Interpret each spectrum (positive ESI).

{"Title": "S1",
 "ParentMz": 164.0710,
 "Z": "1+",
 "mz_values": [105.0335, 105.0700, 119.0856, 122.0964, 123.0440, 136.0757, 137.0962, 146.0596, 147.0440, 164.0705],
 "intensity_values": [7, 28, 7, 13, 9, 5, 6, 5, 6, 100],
 "label": ["C7H5O+ (loss of C2H5NO)", "C8H9+ (loss of CHNO2)", "", "", "C7H7O2+ (loss of C2H3N)", "C8H10NO+ (loss of CO)", "", "C9H8NO+ (loss of H2O)", "C9H7O2+ (loss of NH3)", "C9H10NO2+ precursor"]}
Call: Ion formula probably C9H10NO2+. (p = 0.78). RT = 2.1 min

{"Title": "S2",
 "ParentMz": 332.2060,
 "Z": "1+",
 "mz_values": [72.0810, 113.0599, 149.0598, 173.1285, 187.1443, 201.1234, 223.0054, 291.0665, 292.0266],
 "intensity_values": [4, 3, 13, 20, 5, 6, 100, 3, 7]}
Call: Ion formula probably C16H30NO6+. A better scan would help confirm this. Much of the strong signal is not assigned to this ion. RT = 2.1 min

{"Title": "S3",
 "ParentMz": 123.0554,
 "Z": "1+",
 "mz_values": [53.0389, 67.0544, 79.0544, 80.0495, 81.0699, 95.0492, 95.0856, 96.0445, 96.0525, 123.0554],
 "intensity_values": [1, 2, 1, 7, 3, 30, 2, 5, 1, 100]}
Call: Ion formula C6H7N2O+; adduct and structure open. RT = 1.9 min

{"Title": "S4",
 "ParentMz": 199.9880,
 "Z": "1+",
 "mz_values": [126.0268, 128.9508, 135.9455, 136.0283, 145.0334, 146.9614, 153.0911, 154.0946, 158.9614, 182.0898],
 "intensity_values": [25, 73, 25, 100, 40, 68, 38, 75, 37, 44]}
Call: Likely iron adduct ion: FeC5H8N2O3+. A better scan would help confirm this. (p = 0.93). RT = 2.1 min

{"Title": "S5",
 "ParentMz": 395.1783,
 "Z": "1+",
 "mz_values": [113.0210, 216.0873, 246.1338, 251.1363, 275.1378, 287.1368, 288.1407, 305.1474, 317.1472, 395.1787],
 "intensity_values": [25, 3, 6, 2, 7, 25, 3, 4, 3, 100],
 "label": ["C3H6NaO3+", "C9H14NO5+", "C11H20NO5+", "C11H20N2NaO3+", "C13H20N2NaO3+", "C14H20N2NaO3+", "", "C14H22N2NaO4+ (loss of C3H6O3)", "C15H22N2NaO4+ (loss of C2H6O3)", "C17H28N2NaO7+ precursor"]}
Call: Ion formula probably C17H28N2NaO7+. (p = 0.68). RT = 2.1 min

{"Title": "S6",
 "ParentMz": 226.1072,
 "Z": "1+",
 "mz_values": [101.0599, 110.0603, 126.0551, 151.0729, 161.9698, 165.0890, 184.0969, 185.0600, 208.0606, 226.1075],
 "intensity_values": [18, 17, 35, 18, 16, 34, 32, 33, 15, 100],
 "label": ["C5H9O2+", "C6H8NO+", "C6H8NO2+", "", "", "", "C9H14NO3+ (loss of C2H2O)", "", "", "C11H16NO4+ precursor"]}
Call: Ion formula C11H16NO4+; adduct and structure open. A better scan would help confirm this. (p = 0.91). RT = 1.9 min

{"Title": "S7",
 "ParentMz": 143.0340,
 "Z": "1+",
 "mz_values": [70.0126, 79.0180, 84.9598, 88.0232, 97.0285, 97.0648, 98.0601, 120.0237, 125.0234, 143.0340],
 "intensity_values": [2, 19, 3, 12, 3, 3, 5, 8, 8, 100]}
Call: Ion C6H7O4+, likely [M+H]+ of C6H6O4; structure open. RT = 1.8 min

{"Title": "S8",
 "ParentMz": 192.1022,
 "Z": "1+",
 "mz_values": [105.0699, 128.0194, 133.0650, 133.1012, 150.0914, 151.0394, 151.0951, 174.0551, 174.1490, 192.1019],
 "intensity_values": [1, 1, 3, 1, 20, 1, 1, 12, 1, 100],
 "label": ["C8H9+ (loss of C3H5NO2)", "", "C9H9O+ (loss of C2H5NO)", "C10H13+ (loss of CHNO2)", "C9H12NO+ (loss of C2H2O)", "", "", "", "", "C11H14NO2+ precursor"]}
Call: Ion formula C11H14NO2+; adduct and structure open. A better scan would help confirm this. (p = 0.96). RT = 2.1 min

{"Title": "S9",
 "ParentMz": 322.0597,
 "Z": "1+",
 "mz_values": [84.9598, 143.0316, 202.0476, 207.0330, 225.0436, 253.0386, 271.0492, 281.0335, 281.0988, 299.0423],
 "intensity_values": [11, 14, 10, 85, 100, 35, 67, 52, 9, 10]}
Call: Reads as siloxane background ion. (p = 0.95). RT = 2.1 min

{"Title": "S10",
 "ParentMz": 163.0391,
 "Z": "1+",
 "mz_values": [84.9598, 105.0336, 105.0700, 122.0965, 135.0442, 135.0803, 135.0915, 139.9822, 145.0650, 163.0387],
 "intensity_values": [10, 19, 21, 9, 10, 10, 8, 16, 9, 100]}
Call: Mass differences fit CO to 135.0442. RT = 1.9 min

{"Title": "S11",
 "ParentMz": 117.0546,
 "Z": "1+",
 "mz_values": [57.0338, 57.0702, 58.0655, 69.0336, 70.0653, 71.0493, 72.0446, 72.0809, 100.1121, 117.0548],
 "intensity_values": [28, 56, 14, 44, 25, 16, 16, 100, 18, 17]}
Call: Mass differences fit CH2O2 to 71.0493, C2H4O2 to 57.0338. Low-mass fragments fit 72.0446 C3H6NO+, 71.0493 C4H7O+, 69.0336 C4H5O+, 57.0702 C4H9+, 57.0338 C3H5O+. RT = 1.8 min

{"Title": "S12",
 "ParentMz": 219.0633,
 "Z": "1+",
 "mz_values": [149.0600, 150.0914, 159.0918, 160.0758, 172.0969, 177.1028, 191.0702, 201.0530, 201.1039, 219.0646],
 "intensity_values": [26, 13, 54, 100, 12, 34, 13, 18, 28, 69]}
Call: Mass differences fit H2O to 201.0530. RT = 1.9 min

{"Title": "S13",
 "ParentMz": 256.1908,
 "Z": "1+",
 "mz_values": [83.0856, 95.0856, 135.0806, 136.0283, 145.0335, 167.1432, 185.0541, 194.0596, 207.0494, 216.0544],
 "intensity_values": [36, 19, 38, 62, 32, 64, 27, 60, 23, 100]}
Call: Ion formula probably C14H26NO3+. Much of the strong signal is not assigned to this ion. RT = 2.1 min

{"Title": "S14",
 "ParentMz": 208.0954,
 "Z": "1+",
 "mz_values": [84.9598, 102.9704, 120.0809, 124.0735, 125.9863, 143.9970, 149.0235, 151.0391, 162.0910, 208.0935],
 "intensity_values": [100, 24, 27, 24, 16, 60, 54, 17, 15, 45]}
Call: Mass differences fit CH2O2 to 162.0910. Low-mass fragments fit 120.0809 C8H10N+. Possible markers: 120.0809 (phenylalanine immonium). RT = 2.0 min

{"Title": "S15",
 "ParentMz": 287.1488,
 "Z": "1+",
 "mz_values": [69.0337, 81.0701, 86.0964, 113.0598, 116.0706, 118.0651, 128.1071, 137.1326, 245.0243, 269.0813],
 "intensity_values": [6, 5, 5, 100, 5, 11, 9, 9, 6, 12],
 "label": ["C4H5O+", "C6H9+", "", "C6H9O2+", "", "", "", "C10H17+", "", ""]}
Call: Tentatively C=C(C)C(=O)OCCOCCOCCOC(=O)C(=C)C (C14H22O6, [M+H]+). (p = 0.57). RT = 1.8 min.
Possible structures for C14H22O6 [M+H]+ (probability): C=C(C)C(=O)OCCOCCOCCOC(=O)C(=C)C: 57% | something else: 43%

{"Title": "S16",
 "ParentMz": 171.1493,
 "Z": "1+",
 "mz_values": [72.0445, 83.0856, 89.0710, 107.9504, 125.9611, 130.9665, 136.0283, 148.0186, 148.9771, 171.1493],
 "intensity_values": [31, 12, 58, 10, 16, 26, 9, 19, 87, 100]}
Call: Ion formula probably C9H19N2O+. RT = 1.9 min

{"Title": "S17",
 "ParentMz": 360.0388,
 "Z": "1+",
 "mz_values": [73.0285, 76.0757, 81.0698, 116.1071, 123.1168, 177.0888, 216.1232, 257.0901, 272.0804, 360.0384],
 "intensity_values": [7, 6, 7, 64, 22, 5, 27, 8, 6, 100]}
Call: Low-mass fragments fit 123.1168 C9H15+, 116.1071 C6H14NO+, 81.0698 C6H9+, 76.0757 C3H10NO+, 73.0285 C3H5O2+. RT = 1.9 min

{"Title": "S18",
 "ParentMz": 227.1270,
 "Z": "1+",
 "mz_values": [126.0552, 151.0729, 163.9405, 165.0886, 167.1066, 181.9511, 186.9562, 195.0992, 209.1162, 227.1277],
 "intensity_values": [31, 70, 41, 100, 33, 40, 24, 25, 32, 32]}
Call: Mass differences fit H2O to 209.1162, C2H4O2 to 167.1066. RT = 1.9 min

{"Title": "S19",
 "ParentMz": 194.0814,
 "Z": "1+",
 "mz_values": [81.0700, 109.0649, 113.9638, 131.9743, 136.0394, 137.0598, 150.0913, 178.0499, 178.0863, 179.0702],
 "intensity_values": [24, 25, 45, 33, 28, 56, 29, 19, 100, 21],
 "label": ["C6H9+", "C7H9O+ (loss of C3H3NO2)", "", "", "C7H6NO2+ (loss of C3H6O)", "C8H9O2+ (loss of C2H3NO)", "C9H12NO+ (loss of CO2)", "C9H8NO3+ (loss of CH4)", "", ""]}
Call: Ion formula C10H12NO3+; adduct and structure open. A better scan would help confirm this. (p = 0.94). RT = 1.9 min

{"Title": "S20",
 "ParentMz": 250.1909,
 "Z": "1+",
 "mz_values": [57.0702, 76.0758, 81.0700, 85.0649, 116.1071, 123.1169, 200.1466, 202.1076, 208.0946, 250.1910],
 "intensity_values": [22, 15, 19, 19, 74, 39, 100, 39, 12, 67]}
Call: Low-mass fragments fit 123.1169 C9H15+, 116.1071 C6H14NO+, 85.0649 C5H9O+, 81.0700 C6H9+, 76.0758 C3H10NO+, 57.0702 C4H9+. RT = 2.0 min

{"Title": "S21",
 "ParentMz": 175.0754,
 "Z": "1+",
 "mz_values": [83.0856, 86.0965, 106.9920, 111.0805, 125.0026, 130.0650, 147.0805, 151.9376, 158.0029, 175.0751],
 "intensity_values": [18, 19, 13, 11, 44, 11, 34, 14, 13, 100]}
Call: Mass differences fit CO to 147.0805. Low-mass fragments fit 130.0650 C9H8N+, 111.0805 C7H11O+, 86.0965 C5H12N+. Possible markers: 130.0650 (indole methylene), 86.0965 (leucine or isoleucine immonium). RT = 1.8 min

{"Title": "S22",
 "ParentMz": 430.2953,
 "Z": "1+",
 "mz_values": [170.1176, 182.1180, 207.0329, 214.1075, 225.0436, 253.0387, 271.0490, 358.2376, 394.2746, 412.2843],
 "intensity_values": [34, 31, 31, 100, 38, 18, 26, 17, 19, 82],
 "label": ["C9H16NO2+ (*c1c(O)c(C(C)CC)n(C)c1O)", "C10H16NO2+", "", "C10H16NO4+", "", "", "", "C22H32NO3+ (*C1C=CC2CC(C)CC(C)C2C1C(=O)c1c(O)c(C(C)CC)n(C)c1O)", "C26H36NO2+ (loss of 2 H2O)", "C26H38NO3+ (loss of H2O)"]}
Call: [M+H]+ of C26H39NO4, probably CCC(C)c1c(O)c(C(=O)C2C3C(C)CC(C)CC3C=CC2C2(C)OC2C)c(O)n1C. (p = 0.71). RT = 2.1 min.
Possible structures for C26H39NO4 [M+H]+ (probability): CCC(C)c1c(O)c(C(=O)C2C3C(C)CC(C)CC3C=CC2C2(C)OC2C)c(O)n1C: 71% | C=C(C(C)O)C1C=CC2CC(C)CC(C)C2C1C(O)=C1C(=O)C(C(C)CC)N(C)C1=O: 8% | CC1=CC2CC(C)CC(C)C2C(C(=O)C2=C(O)C(C(C)C)N(C)C2=O)C1C1(C)OC1C: 3% | something else: 18%

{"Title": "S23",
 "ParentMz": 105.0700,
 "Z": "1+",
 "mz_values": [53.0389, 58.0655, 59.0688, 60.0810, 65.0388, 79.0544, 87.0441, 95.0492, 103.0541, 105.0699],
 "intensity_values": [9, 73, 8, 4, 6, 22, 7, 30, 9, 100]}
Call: Ion formula C8H9+; adduct and structure open. RT = 1.9 min

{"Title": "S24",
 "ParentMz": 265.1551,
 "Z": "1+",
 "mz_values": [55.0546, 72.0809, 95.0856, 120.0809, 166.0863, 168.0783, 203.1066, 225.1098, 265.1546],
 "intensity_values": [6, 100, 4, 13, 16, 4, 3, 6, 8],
 "label": ["C4H7+", "C4H10N+", "C7H11+", "C8H10N+", "C9H12NO2+ (loss of C5H9NO)", "", "", "", "C14H21N2O3+ precursor"]}
Call: Tentatively Valylphenylalanine, CC(C)C(N)C(=O)NC(Cc1ccccc1)C(=O)O or a related isomer (C14H20N2O3, [M+H]+). (p = 0.56). RT = 1.9 min.
Possible structures for C14H20N2O3 [M+H]+ (probability): Valylphenylalanine, CC(C)C(N)C(=O)NC(Cc1ccccc1)C(=O)O: 56% | something else: 44%

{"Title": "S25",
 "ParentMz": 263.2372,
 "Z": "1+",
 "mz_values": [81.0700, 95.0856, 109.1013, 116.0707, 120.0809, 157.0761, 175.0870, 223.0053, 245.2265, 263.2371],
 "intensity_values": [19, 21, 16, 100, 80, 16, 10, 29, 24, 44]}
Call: Mass differences fit H2O to 245.2265. Low-mass fragments fit 109.1013 C8H13+, 95.0856 C7H11+, 81.0700 C6H9+. RT = 2.1 min

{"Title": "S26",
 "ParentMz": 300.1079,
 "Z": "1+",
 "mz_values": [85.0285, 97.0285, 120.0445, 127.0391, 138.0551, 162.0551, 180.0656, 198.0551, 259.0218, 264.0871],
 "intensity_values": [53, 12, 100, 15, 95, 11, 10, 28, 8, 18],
 "label": ["C4H5O2+", "C5H5O2+", "C7H6NO+", "C6H7O3+", "C7H8NO2+", "C9H8NO2+", "C9H10NO3+", "C12H8NO2+", "", "C13H14NO5+ (loss of 2 H2O)"]}
Call: Tentatively O=C(O)c1ccccc1NC1OC(CO)C(O)C(O)C1O or a related isomer (C13H17NO7, [M+H]+). (p = 0.52). RT = 1.8 min.
Possible structures for C13H17NO7 [M+H]+ (probability): O=C(O)c1ccccc1NC1OC(CO)C(O)C(O)C1O: 35% | anthraniloyl-O-glucose, Nc1ccccc1C(=O)OC1OC(CO)C(O)C(O)C1O: 6% | 2-[(3,4,5,6-tetrahydroxy-2-oxohexyl)amino]benzoic acid, O=C(O)c1ccccc1NCC(=O)C(O)C(O)C(O)CO: 4% | something else: 55%

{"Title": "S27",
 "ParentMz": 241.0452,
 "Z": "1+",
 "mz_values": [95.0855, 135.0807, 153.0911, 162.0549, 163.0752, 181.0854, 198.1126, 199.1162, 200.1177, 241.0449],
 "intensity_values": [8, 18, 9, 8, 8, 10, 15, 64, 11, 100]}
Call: Unknown. RT = 2.1 min

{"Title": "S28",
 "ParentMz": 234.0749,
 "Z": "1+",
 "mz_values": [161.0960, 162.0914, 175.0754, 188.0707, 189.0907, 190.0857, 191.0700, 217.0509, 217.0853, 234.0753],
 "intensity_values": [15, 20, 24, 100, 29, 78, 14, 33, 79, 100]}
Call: Mass differences fit HNCO to 191.0700, CO2 to 190.0857, CH2O2 to 188.0707. RT = 2.1 min

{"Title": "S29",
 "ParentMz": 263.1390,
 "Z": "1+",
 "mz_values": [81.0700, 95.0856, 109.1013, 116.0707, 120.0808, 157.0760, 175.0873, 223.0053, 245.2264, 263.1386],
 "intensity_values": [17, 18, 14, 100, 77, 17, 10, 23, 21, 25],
 "label": ["C6H9+", "C7H11+", "C8H13+", "C5H10NO2+", "C8H10N+", "C10H9N2+", "C10H11N2O+ (loss of C4H8O2)", "", "", "C14H19N2O3+ precursor"]}
Call: Ion formula probably C14H19N2O3+. (p = 0.59). RT = 2.1 min

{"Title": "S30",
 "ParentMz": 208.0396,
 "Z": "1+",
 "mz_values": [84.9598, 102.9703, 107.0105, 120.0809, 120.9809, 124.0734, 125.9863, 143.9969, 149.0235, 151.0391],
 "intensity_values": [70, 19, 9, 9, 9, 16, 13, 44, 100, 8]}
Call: Unknown. RT = 1.8 min

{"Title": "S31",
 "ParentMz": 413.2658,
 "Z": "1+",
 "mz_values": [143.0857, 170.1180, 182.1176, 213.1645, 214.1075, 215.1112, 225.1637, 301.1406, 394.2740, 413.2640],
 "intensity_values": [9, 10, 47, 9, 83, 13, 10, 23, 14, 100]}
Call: Low-mass fragments fit 170.1180 C9H16NO2+, 143.0857 C11H11+. RT = 1.8 min

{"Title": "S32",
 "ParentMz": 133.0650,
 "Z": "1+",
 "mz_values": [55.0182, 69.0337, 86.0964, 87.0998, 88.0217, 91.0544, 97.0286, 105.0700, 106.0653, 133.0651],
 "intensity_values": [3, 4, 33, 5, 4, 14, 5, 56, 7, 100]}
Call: Mass differences fit CO to 105.0700, C2H2O to 91.0544. Low-mass fragments fit 105.0700 C8H9+, 91.0544 C7H7+, 86.0964 C5H12N+, 55.0182 C3H3O+. Possible markers: 91.0544 (benzyl or tropylium), 86.0964 (leucine or isoleucine immonium). RT = 1.9 min

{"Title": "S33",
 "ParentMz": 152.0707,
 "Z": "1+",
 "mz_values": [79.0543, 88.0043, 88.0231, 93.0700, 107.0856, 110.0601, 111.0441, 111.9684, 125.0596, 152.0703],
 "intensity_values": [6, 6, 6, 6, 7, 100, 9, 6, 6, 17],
 "label": ["C6H7+ (loss of C2H3NO2)", "", "", "C7H9+ (loss of CHNO2)", "", "C6H8NO+ (loss of C2H2O)", "C6H7O2+ (loss of C2H3N)", "", "C7H9O2+ (loss of HCN)", "C8H10NO2+ precursor"]}
Call: Tentatively Acetaminophen, CC(=O)Nc1ccc(O)cc1 (C8H9NO2, [M+H]+). (p = 0.50). RT = 1.8 min.
Possible structures for C8H9NO2 [M+H]+ (probability): Acetaminophen, CC(=O)Nc1ccc(O)cc1: 50% | 3-Acetamidophenol, CC(=O)Nc1cccc(O)c1: 13% | N-(6-oxocyclohexa-1,4-dien-1-yl)acetamide, CC(=O)NC1=CCC=CC1=O: 3% | something else: 34%

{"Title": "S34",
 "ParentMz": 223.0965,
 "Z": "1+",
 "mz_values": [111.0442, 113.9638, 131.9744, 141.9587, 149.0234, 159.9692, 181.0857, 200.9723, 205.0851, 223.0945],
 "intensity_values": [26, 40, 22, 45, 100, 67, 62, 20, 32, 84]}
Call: Mass differences fit H2O to 205.0851, C2H2O to 181.0857. Low-mass fragments fit 111.0442 C6H7O2+. RT = 1.9 min

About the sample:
Organism or sample type: Alternaria
MS platform: Q Exactive
Sample metadata: time: 3 weeks; extract: ethyl acetate; method: C18 reverse phase, positive ESI, Q Exactive; material: fungal culture extract
Project: Chemical and Genetic Fungal Diversity
Accession: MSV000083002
